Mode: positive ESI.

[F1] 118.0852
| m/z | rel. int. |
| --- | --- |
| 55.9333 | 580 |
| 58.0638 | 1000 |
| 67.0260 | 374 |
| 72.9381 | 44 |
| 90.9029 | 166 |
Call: Ion formula probably C5H12NO2+. Much of the strong signal is not assigned to this ion. tR 4 s.

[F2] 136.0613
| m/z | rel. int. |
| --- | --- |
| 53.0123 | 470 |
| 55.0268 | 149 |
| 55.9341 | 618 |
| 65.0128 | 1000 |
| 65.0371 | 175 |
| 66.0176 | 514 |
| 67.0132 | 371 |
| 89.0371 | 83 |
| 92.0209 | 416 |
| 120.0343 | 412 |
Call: Ion formula C5H6N5+; adduct and structure open. Much of the strong signal is not assigned to this ion. tR 25 s.

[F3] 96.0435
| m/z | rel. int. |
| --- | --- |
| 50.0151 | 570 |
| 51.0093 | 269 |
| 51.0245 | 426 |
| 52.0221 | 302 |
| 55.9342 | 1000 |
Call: Ion formula probably C5H6NO+. Much of the strong signal is not assigned to this ion. tR 25 s.

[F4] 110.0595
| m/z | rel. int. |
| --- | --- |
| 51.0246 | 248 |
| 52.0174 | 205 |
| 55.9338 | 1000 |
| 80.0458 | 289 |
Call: Ion C6H8NO+, likely [M+H]+ of C6H7NO; structure open. Much of the strong signal is not assigned to this ion. tR 25 s.

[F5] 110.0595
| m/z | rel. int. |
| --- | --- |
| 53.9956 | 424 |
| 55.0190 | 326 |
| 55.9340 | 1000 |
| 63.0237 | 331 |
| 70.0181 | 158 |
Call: Ion formula probably C6H8NO+. Much of the strong signal is not assigned to this ion. tR 26 s.

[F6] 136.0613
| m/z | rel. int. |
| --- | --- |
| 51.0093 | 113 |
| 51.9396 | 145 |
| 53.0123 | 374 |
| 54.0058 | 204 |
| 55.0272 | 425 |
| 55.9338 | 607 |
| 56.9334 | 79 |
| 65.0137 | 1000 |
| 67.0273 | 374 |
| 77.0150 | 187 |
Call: Ion formula C5H6N5+; adduct and structure open. A better scan would help confirm this. tR 26 s.
Fragment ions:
  53.0123 = C2HN2+ loss of C3H5N3
  65.0137 = C3HN2+ loss of C2H5N3
  67.0273 = C3H3N2+ loss of C2H3N3

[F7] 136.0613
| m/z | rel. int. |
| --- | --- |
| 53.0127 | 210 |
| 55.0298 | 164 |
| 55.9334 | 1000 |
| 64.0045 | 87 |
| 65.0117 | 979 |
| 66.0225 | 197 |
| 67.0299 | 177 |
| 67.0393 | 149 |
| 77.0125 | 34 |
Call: Ion formula C5H6N5+; adduct and structure open. tR 26 s.
Fragment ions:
  53.0127 = C2HN2+ loss of C3H5N3
  55.0298 = C2H3N2+ loss of C3H3N3
  65.0117 = C3HN2+ loss of C2H5N3
  67.0299 = C3H3N2+ loss of C2H3N3

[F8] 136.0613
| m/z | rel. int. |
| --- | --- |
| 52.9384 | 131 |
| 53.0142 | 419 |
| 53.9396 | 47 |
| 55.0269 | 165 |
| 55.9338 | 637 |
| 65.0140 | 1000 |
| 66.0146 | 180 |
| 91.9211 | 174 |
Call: Ion formula C5H6N5+; adduct and structure open. A better scan would help confirm this. tR 27 s.
Fragment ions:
  53.0142 = C2HN2+ loss of C3H5N3
  65.0140 = C3HN2+ loss of C2H5N3

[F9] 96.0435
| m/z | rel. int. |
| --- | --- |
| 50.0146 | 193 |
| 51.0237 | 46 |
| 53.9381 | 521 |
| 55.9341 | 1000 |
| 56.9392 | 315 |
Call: Reads as inorganic or metal-containing ion. tR 27 s.

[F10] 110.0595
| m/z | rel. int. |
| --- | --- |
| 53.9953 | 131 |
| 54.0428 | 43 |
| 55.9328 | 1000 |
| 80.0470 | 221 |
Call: Ion formula probably C6H8NO+. Much of the strong signal is not assigned to this ion. tR 28 s.

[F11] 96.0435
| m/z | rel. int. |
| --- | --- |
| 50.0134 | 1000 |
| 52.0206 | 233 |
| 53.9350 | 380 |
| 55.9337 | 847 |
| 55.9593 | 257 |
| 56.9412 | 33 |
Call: Ion formula probably C5H6NO+. Much of the strong signal is not assigned to this ion. tR 29 s.

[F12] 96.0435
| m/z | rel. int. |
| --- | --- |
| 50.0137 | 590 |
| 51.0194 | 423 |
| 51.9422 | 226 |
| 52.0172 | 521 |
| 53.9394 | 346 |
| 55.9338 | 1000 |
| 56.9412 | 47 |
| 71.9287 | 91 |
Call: Ion formula probably C5H6NO+. Much of the strong signal is not assigned to this ion. tR 29 s.

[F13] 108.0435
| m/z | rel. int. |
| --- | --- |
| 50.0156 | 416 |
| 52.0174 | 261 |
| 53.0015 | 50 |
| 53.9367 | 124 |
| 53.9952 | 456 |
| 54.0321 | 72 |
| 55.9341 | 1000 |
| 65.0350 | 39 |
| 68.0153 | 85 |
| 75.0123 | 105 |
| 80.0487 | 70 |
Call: Ion C6H6NO+, likely [M+H]+ of C6H5NO; structure open. Much of the strong signal is not assigned to this ion. tR 29 s.

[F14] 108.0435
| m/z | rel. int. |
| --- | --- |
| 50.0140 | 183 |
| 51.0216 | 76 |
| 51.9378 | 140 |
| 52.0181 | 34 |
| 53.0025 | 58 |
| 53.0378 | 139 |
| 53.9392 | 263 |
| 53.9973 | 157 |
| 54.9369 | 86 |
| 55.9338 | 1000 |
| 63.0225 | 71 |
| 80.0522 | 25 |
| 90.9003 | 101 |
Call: Ion formula probably C6H6NO+. A better scan would help confirm this. Much of the strong signal is not assigned to this ion. tR 30 s.

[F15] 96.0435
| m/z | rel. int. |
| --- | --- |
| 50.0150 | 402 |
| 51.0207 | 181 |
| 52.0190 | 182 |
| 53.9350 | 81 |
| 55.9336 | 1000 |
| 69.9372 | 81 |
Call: Ion formula probably C5H6NO+. Much of the strong signal is not assigned to this ion. tR 30 s.

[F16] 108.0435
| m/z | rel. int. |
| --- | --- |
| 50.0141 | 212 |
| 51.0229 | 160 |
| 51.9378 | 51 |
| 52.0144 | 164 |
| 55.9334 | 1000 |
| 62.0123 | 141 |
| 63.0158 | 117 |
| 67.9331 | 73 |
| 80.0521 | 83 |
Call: Ion formula probably C6H6NO+. A better scan would help confirm this. Much of the strong signal is not assigned to this ion. tR 31 s.

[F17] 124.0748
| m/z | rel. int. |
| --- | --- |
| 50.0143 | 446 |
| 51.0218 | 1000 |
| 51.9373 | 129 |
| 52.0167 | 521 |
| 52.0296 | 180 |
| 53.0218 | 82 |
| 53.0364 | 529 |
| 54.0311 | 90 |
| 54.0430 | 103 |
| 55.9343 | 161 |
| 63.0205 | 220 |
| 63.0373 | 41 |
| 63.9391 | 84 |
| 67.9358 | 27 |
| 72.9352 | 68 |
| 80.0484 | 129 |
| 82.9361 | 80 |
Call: Ion C7H10NO+, likely [M+H]+ of C7H9NO; structure open. A better scan would help confirm this. tR 33 s.
Chance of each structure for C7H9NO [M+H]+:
  2-Amino-4-methylphenol, Cc1ccc(O)c(N)c1, p=0.06
  4-amino-2-methylphenol, Cc1cc(N)ccc1O, p=0.05
  other, p=0.89
Fragment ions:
  51.0218 = C4H3+ loss of C3H7NO
  52.0167 = C3H2N+ loss of C4H8O
  80.0484 = C5H6N+ loss of C2H4O

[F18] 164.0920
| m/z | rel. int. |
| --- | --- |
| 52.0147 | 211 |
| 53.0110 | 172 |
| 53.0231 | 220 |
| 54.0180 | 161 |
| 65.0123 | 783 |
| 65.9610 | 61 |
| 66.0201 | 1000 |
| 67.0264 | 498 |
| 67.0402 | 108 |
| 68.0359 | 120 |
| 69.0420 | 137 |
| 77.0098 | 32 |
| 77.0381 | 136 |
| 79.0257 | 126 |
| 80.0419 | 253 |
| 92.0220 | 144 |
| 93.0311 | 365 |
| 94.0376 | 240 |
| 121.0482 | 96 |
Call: Ion C7H10N5+, likely [M+H]+ of C7H9N5; structure open. A better scan would help confirm this. tR 34 s.
Chance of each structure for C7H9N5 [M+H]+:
  6-dimethylaminopurine, CN(C)c1ncnc2nc[nH]c12, p=0.41
  N,N-dimethylpurin-4-amine, CN(C)C12N=CN=CC1=NC=N2, p=0.04
  other, p=0.55
Fragment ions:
  65.0123 = C3HN2+ loss of C4H9N3

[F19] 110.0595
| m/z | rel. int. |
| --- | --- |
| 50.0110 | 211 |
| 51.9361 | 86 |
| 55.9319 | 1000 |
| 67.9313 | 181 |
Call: Ion formula probably C6H8NO+. Much of the strong signal is not assigned to this ion. tR 34 s.

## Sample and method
Source: Antarctic bacteria
Acquired on: Agilent QTOF
Run details: treatment: sodium nitroprusside (SNP); medium: IMA
Title: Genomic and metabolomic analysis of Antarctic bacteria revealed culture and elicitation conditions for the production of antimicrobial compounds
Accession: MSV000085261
